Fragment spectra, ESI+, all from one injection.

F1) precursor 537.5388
537.5347, 999 <precursor>
282.2801, 777 <C18H36NO+>
281.2957, 147 <C18H37N2+>
299.3053, 119 <C18H39N2O+>
283.2835, 75
300.3113, 55
254.2458, 20
310.3150, 16
526.9703, 15
206.8734, 13
369.1174, 13
518.9753, 11
535.3921, 11
535.3008, 11
254.2903, 11
371.1856, 10
299.3478, 10
299.3697, 10
447.7112, 9
524.2070, 9
297.2505, 9
389.1699, 9
498.2486, 8
148.0494, 8
444.3456, 8
Result: Tentatively N-[2-(hexadecanoylamino)ethyl]hexadecanamide, CCCCCCCCCCCCCCCC(=O)NCCNC(=O)CCCCCCCCCCCCCCC or a related isomer (C34H68N2O2, [M+H]+). Likely class: Fatty Acyls. Retention time: 8.9 min.
Chance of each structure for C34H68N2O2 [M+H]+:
  N-[2-(hexadecanoylamino)ethyl]hexadecanamide, CCCCCCCCCCCCCCCC(=O)NCCNC(=O)CCCCCCCCCCCCCCC: 0.67
  something else: 0.33

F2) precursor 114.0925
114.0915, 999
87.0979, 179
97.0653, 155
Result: Best ion formula, uncertain: C6H12NO+. Another ion of the same compound would help confirm this. Retention time: 8.9 min.

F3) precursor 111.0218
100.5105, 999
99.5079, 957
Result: Best ion formula, uncertain: C2H8O3P+. A better scan would help confirm this. Retention time: 9.0 min.

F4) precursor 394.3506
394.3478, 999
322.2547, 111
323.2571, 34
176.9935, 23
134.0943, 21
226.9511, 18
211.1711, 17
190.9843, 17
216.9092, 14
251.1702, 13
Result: Best ion formula, uncertain: C28H44N+. A better scan would help confirm this. Retention time: 9.0 min.

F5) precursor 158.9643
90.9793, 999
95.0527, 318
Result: Likely inorganic or metal-containing ion. Retention time: 9.1 min.

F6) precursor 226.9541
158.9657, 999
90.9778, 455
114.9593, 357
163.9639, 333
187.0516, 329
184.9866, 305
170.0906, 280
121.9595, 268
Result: Reads as salt cluster ion (C3H3O6Na4+). A better scan would help confirm this. Retention time: 9.1 min.

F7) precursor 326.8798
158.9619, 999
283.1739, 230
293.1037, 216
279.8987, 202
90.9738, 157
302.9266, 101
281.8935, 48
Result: Likely inorganic or metal-containing ion. A better scan would help confirm this. Retention time: 9.2 min.

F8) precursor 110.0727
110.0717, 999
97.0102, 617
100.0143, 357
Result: Best ion formula, uncertain: C5H8N3+. A better scan would help confirm this. Retention time: 9.2 min.

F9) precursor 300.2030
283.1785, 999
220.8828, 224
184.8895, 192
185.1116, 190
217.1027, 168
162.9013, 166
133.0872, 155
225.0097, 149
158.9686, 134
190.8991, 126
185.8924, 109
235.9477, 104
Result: Composition C12H30NO7+; not identified further. A better scan would help confirm this. Some main peaks are unassigned, so the spectrum may be mixed. Retention time: 9.2 min.

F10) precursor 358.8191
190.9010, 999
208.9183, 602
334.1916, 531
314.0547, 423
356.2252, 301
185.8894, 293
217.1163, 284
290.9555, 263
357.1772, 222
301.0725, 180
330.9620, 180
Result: Likely inorganic or metal-containing ion. A better scan would help confirm this. Retention time: 9.2 min.

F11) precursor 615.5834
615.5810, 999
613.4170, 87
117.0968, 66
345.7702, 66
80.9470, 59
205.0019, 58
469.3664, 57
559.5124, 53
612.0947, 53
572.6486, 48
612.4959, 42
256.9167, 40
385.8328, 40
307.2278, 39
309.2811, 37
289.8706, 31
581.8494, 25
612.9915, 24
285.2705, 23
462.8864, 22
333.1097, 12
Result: Best ion formula, uncertain: C38H76N2NaO2+. Another ion of the same compound would help confirm this. Retention time: 9.5 min.

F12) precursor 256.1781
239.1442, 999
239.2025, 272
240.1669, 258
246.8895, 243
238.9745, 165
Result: Best ion formula, uncertain: C10H26NO6+. A better scan would help confirm this. Some main peaks are unassigned, so the spectrum may be mixed. Retention time: 9.5 min.

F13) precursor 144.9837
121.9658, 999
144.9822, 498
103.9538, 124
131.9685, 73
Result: Reads as chromium adduct ion (CrC2H7NO3+). Retention time: 9.6 min.

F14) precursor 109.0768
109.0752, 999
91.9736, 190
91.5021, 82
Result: Best ion formula, uncertain: C6H9N2+. May be an in-source fragment. Retention time: 9.7 min.

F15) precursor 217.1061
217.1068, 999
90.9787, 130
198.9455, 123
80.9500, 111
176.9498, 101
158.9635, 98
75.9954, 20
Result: Likely inorganic or metal-containing ion. A better scan would help confirm this. Retention time: 9.7 min.

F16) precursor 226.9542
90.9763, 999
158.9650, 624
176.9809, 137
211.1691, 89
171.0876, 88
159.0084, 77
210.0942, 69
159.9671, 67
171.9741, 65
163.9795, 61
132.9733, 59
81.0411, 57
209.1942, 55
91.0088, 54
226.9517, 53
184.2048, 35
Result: Reads as salt cluster ion (C3HO4F3Na3+). Retention time: 9.7 min.

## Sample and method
Sample origin: Homo sapiens
Instrument: maXis
Run details: extract: ethanol-water 1:1; clinical group: healthy; material: facial skin swab; method: C18 reverse phase, ESI positive, maXis
Title: Shiseido skin samples
Tags: skin, beauty products
